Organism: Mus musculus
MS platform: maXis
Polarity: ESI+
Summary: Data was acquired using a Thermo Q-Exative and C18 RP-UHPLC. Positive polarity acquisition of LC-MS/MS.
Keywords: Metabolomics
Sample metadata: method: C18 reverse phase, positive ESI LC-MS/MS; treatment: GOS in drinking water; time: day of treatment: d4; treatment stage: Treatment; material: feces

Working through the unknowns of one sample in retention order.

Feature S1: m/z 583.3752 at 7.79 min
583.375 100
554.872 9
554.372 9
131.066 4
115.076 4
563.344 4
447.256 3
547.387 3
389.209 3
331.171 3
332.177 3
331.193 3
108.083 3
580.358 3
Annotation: By mass alone: 115.076 C6H11O2+. No confident formula. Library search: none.

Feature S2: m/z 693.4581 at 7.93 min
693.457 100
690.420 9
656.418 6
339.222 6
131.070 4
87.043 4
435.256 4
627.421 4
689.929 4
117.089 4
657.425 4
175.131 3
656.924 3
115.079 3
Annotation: By mass alone: 131.070 C6H11O3+, 87.043 C4H7O2+. No confident formula. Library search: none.

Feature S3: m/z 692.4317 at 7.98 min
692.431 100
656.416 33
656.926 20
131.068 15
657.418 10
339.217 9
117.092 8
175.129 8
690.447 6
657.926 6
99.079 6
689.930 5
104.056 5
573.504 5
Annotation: No confident formula. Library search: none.
